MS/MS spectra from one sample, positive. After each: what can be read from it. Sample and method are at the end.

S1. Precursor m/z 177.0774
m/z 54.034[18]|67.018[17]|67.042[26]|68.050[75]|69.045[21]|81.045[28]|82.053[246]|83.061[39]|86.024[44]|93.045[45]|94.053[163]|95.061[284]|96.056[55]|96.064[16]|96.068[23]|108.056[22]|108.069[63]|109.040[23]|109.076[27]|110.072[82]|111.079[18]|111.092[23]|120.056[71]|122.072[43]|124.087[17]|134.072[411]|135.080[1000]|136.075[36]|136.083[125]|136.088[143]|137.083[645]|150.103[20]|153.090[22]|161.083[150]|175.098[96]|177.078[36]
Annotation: Best ion formula, uncertain: C8H9N4O+. Confidence 0.85. Elutes at 7.0 min.
Assigned peaks: m/z 177.078 precursor; m/z 135.080 C7H9N3+•; m/z 134.072 C7H8N3+ (HNCO lost); m/z 122.072 C6H8N3+ (C2HNO lost); m/z 120.056 C6H6N3+ (C2H3NO lost); m/z 110.072 C5H8N3+ (C3HNO lost); m/z 96.056 C4H6N3+ (C4H3NO lost); m/z 95.061 C5H7N2+ (C3H2N2O lost); m/z 94.053 C5H6N2+•; m/z 93.045 C5H5N2+ (C3H4N2O lost); m/z 68.050 C4H6N+ (C4H3N3O lost)

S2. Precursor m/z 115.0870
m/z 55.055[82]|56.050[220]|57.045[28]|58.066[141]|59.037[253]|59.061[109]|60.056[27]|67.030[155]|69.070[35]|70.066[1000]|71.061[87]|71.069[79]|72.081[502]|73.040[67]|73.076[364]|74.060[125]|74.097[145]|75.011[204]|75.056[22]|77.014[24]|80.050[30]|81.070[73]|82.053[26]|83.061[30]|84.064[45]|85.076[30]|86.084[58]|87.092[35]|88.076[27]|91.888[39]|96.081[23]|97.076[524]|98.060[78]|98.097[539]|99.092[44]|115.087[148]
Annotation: C5H11N2O+; most likely C5H10N2O as [M+H]+. No structure assigned. Confidence 0.90. Elutes at 8.0 min.
Assigned peaks: m/z 115.087 precursor; m/z 98.060 C5H8NO+ (NH3 lost); m/z 97.076 C5H9N2+ (H2O lost); m/z 74.060 C3H8NO+ (C2H3N lost); m/z 73.076 C3H9N2+ (C2H2O lost); m/z 73.040 C2H5N2O+ (C3H6 lost); m/z 72.081 C4H10N+ (HNCO lost); m/z 71.061 C3H7N2+ (C2H4O lost); m/z 70.066 C4H8N+ (CH3NO lost); m/z 67.030 C3H3N2+ (C2H8O lost); m/z 59.061 C2H7N2+ (C3H4O lost); m/z 58.066 C3H8N+ (C2H3NO lost); m/z 56.050 C3H6N+ (C2H5NO lost); m/z 55.055 C4H7+ (CH4N2O lost)

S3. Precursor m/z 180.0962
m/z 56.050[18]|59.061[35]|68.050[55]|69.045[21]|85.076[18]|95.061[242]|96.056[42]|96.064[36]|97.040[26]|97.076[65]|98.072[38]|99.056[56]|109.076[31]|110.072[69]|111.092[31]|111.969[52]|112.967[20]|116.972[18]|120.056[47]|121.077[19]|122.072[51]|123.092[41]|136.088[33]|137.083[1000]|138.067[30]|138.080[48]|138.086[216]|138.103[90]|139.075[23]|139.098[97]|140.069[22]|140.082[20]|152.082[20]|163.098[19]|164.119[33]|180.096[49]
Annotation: C8H11N4O+; most likely C8H10N4O as [M+H]+. No structure assigned. What was isolated is the M+1 isotope of that ion. Confidence 0.77. Elutes at 6.5 min.

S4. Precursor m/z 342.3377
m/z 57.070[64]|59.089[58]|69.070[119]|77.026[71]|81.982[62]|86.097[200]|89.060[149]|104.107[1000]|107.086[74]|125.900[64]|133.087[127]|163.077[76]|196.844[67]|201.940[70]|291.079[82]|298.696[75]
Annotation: C21H44NO2+; most likely C21H43NO2 as [M+H]+. No structure assigned. Confidence 0.89. Elutes at 6.7 min.
Assigned peaks: m/z 107.086 C8H11+; m/z 104.107 C5H14NO+; m/z 86.097 C5H12N+; m/z 69.070 C5H9+; m/z 57.070 C4H9+
Ranked candidates for C21H43NO2 [M+H]+: N-[(2R)-1-hydroxy-3-methylbutan-2-yl]hexadecanamide, CCCCCCCCCCCCCCCC(=O)NC(CO)C(C)C, p=30%; something else, p=70%

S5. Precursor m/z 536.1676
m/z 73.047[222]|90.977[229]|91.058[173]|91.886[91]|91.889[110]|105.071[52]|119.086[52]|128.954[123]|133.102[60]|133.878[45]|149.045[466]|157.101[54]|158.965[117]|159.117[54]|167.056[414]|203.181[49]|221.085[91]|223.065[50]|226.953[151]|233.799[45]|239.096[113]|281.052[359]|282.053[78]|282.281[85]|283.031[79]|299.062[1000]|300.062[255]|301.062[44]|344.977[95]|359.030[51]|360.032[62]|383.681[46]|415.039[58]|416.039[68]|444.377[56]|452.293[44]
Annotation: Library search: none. No formula scored well. Fragments with one fitting formula: 159.117 C12H15+, 157.101 C12H13+, 149.045 C5H9O5+, 133.102 C10H13+, 119.086 C9H11+, 105.071 C8H9+. Elutes at 8.3 min.

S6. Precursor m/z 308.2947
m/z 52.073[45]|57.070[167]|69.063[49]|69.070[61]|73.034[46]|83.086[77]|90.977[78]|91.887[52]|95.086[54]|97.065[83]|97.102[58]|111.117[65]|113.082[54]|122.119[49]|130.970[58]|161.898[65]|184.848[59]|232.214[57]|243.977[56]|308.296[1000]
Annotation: Best ion formula, uncertain: C20H38NO+. This scan alone may not settle the call. Elutes at 6.9 min.

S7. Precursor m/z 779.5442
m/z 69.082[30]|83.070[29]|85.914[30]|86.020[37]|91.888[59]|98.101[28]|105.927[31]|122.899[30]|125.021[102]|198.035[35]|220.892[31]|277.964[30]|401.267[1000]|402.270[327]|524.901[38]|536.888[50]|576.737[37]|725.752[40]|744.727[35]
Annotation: Best ion formula, uncertain: C46H76NaO8+. Another ion of the same compound would help confirm this. Confidence 0.68. Elutes at 6.5 min.
Assigned peaks: m/z 401.267 C23H38NaO4+; m/z 125.021 C4H6NaO3+

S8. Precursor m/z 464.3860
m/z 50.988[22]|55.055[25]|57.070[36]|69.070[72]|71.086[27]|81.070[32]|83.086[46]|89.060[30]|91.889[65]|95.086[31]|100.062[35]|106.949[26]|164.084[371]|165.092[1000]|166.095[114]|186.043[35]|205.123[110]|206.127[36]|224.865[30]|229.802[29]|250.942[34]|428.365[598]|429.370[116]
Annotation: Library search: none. Formula candidates: C27H50N3O3+ 0.29. Neutral losses: 2 H2O to 428.365. Fragments with one fitting formula: 69.070 C5H9+. Elutes at 6.8 min.

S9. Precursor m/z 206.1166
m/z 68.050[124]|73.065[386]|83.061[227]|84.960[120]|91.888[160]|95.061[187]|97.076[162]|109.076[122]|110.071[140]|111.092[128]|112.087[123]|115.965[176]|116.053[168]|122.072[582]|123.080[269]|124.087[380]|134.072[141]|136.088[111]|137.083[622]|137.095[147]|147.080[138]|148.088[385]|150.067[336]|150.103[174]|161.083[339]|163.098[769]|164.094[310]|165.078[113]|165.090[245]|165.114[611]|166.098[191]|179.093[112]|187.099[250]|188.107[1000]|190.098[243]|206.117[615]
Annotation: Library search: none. No formula scored well. Neutral losses: H2O to 188.107. Fragments with one fitting formula: 166.098 C8H12N3O+, 165.114 C8H13N4+, 164.094 C7H10N5+, 163.098 C8H11N4+, 161.083 C8H9N4+, 150.103 C8H12N3+, 148.088 C8H10N3+, 137.083 C6H9N4+, 136.088 C7H10N3+, 134.072 C7H8N3+, 112.087 C5H10N3+, 111.092 C6H11N2+, 97.076 C5H9N2+, 83.061 C4H7N2+, 73.065 C4H9O+, 68.050 C4H6N+. Elutes at 6.5 min.

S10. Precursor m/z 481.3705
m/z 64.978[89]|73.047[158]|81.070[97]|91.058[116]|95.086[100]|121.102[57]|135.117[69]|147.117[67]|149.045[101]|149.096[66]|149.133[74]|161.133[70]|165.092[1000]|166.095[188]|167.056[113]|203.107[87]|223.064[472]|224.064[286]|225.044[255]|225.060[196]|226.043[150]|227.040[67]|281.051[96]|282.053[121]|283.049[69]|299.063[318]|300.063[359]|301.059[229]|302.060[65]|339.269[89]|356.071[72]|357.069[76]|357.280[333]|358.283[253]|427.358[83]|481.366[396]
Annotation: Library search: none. No formula scored well. Fragments with one fitting formula: 161.133 C12H17+, 149.133 C11H17+, 149.096 C10H13O+, 149.045 C5H9O5+, 147.117 C11H15+, 135.117 C10H15+, 121.102 C9H13+, 95.086 C7H11+, 81.070 C6H9+. Elutes at 6.4 min.

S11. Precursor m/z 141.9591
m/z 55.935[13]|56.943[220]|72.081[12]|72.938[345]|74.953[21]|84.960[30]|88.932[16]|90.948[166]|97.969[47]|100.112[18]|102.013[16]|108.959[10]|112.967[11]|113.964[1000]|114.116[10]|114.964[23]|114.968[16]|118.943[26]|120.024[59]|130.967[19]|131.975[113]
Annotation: Likely inorganic or metal-containing ion. Confidence 0.80. Elutes at 9.9 min.

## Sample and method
Organism: Homo sapiens
Mass spectrometer: Q Exactive
Run details: treatment: vegan diet; extract: methanol-water (1:1); material: feces; method: Q Exactive, C18 reverse phase, positive mode; material form: aqueous
Data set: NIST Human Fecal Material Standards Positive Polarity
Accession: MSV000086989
